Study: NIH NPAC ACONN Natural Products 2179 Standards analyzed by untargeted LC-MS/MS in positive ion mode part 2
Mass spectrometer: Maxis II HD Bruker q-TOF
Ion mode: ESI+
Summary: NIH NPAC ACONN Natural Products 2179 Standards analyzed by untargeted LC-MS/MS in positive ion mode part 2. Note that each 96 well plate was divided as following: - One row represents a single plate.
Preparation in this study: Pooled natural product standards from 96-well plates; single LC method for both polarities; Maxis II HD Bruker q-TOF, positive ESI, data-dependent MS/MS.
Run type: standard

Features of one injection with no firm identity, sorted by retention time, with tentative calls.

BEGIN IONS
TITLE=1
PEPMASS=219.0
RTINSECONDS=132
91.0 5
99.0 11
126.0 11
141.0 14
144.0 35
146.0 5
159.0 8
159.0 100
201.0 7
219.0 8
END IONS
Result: Reads as inorganic or metal-containing ion. This scan alone may not settle the call. (p = 0.77)

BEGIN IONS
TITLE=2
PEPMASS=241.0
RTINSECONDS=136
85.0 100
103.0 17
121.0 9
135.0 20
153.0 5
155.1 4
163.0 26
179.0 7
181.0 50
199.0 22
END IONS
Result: Reads as inorganic or metal-containing ion. (p = 0.80)

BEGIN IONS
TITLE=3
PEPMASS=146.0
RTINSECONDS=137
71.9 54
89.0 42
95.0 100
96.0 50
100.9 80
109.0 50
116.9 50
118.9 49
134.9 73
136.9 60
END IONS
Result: Reads as inorganic or metal-containing ion. This scan alone may not settle the call. (p = 0.76)

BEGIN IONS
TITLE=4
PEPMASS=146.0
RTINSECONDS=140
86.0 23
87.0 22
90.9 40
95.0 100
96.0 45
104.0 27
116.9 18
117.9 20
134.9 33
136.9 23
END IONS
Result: Reads as inorganic or metal-containing ion. This scan alone may not settle the call. (p = 0.78)

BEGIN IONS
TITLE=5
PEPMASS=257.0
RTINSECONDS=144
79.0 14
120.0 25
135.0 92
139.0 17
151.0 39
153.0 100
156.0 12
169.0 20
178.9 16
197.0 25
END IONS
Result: Reads as inorganic or metal-containing ion. (p = 0.80)

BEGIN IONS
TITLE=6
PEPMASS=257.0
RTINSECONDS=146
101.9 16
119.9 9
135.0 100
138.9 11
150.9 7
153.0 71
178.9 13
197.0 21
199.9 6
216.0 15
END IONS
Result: Reads as inorganic or metal-containing ion. This scan alone may not settle the call. (p = 0.78)

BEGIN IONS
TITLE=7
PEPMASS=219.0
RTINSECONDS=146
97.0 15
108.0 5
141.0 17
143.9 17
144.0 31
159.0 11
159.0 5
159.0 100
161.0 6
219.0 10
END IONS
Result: Reads as inorganic or metal-containing ion. This scan alone may not settle the call. (p = 0.61)

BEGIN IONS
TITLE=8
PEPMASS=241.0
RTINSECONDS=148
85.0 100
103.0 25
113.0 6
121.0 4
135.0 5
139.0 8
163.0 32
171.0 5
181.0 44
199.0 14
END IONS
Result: Reads as inorganic or metal-containing ion. (p = 0.80)

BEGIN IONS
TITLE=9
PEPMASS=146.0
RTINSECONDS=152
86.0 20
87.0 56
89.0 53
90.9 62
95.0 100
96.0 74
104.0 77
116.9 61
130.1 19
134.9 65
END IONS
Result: Reads as inorganic or metal-containing ion. This scan alone may not settle the call. (p = 0.77)

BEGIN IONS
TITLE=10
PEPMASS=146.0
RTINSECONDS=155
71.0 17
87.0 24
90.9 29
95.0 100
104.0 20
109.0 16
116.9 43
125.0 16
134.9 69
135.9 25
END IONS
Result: Reads as inorganic or metal-containing ion. This scan alone may not settle the call. (p = 0.74)

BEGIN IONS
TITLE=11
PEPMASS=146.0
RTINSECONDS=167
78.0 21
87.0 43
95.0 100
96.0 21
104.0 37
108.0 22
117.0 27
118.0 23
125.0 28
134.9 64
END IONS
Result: Reads as inorganic or metal-containing ion. This scan alone may not settle the call. (p = 0.75)

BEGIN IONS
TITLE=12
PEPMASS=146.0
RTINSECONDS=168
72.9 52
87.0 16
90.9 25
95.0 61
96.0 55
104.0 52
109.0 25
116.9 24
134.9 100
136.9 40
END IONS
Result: Reads as inorganic or metal-containing ion. This scan alone may not settle the call. (p = 0.77)

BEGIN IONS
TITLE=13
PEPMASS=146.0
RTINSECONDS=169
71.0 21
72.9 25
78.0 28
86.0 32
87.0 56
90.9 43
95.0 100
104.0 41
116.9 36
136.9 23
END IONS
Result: Reads as inorganic or metal-containing ion. This scan alone may not settle the call. (p = 0.65)

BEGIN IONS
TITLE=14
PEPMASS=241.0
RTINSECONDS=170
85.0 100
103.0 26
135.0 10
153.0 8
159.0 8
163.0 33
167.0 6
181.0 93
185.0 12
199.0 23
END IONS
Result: Reads as inorganic or metal-containing ion. (p = 0.80)

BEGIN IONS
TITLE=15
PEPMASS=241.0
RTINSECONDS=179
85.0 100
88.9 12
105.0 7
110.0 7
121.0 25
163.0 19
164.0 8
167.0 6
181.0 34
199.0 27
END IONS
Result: Reads as inorganic or metal-containing ion. (p = 0.80)

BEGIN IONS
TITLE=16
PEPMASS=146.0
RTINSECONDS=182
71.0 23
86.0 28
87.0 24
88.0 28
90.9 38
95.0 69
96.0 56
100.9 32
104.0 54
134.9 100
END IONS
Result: Reads as inorganic or metal-containing ion. This scan alone may not settle the call. (p = 0.68)

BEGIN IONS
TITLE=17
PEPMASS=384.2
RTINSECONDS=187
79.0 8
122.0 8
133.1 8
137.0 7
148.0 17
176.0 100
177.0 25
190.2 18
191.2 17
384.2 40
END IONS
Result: Best ion formula, uncertain: C23H30NO4+. (p = 0.68)

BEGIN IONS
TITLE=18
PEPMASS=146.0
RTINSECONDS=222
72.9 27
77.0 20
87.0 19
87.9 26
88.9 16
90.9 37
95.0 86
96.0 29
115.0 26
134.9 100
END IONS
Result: Reads as inorganic or metal-containing ion. This scan alone may not settle the call. (p = 0.77)

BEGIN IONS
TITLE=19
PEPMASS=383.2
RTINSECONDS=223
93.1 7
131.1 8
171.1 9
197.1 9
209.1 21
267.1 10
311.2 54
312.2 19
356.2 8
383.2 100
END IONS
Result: Composition C23H27O5+; not identified further. Class: Benzene and substituted derivatives. This scan alone may not settle the call. (p = 0.93)

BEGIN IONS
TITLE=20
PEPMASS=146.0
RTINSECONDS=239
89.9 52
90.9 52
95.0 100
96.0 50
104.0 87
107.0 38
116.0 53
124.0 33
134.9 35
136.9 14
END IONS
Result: Reads as inorganic or metal-containing ion. This scan alone may not settle the call. (p = 0.65)

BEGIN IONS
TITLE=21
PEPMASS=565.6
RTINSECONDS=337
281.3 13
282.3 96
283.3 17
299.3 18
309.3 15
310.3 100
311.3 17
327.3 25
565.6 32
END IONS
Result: [M+H]+ of C36H72N2O2; probably N-[2-(hexadecanoylamino)ethyl]octadecanamide, CCCCCCCCCCCCCCCCCC(=O)NCCNC(=O)CCCCCCCCCCCCCCC or a near isomer. Class: Fatty Acyls. (p = 0.73).
Candidates for C36H72N2O2 [M+H]+, with the chance of each: 73% N-[2-(hexadecanoylamino)ethyl]octadecanamide, CCCCCCCCCCCCCCCCCC(=O)NCCNC(=O)CCCCCCCCCCCCCCC; 27% other

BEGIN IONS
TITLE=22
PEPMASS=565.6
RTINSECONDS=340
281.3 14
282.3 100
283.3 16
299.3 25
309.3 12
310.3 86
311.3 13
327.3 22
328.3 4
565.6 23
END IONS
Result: [M+H]+ of C36H72N2O2; probably N-[2-(hexadecanoylamino)ethyl]octadecanamide, CCCCCCCCCCCCCCCCCC(=O)NCCNC(=O)CCCCCCCCCCCCCCC or a near isomer. Class: Fatty Acyls. (p = 0.73).
Candidates for C36H72N2O2 [M+H]+, with the chance of each: 73% N-[2-(hexadecanoylamino)ethyl]octadecanamide, CCCCCCCCCCCCCCCCCC(=O)NCCNC(=O)CCCCCCCCCCCCCCC; 27% other

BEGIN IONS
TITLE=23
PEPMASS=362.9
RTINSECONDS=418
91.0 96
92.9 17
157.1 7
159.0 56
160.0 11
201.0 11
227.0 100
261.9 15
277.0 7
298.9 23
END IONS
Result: Reads as salt cluster ion (C2H9O10SNa6+). (p = 0.97)

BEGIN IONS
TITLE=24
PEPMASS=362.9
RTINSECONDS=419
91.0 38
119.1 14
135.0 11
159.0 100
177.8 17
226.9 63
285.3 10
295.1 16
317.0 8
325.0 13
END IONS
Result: Reads as inorganic or metal-containing ion. (p = 0.80)

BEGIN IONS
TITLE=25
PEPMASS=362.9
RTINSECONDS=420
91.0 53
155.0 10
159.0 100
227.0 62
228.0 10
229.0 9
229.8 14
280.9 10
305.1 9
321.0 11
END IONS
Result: Reads as inorganic or metal-containing ion. (p = 0.80)

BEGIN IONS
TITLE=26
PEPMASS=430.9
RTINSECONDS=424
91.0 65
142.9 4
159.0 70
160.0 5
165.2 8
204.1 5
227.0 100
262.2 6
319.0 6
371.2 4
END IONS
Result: Reads as inorganic or metal-containing ion. (p = 0.80)

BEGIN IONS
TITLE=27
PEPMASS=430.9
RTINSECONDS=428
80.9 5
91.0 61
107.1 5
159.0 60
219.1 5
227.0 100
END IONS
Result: Reads as inorganic or metal-containing ion. (p = 0.80)

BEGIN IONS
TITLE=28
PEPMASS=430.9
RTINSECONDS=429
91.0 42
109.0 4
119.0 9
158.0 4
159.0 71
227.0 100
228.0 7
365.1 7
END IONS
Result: Reads as inorganic or metal-containing ion. (p = 0.80)

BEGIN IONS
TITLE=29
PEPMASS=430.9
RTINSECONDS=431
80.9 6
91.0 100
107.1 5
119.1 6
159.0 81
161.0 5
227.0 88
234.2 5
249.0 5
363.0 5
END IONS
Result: Reads as inorganic or metal-containing ion. (p = 0.80)

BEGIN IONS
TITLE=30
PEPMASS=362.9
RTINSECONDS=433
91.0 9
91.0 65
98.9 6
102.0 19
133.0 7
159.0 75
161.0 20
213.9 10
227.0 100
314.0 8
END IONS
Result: Reads as inorganic or metal-containing ion. (p = 0.80)

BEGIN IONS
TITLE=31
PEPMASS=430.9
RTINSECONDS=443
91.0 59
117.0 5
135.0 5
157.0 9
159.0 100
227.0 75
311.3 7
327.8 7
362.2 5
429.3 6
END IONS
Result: Reads as inorganic or metal-containing ion. (p = 0.80)

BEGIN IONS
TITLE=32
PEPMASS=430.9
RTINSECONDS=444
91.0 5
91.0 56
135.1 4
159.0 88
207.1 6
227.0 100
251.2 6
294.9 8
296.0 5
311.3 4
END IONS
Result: Reads as inorganic or metal-containing ion. (p = 0.80)

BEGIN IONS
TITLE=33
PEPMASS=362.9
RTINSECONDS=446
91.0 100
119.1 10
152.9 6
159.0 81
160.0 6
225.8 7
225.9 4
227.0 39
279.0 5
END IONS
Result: Reads as salt cluster ion (C5H5O10Na6+). (p = 0.94)

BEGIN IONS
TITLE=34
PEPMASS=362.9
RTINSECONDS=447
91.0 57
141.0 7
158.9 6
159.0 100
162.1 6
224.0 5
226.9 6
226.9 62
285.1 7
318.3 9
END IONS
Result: Reads as inorganic or metal-containing ion. (p = 0.80)
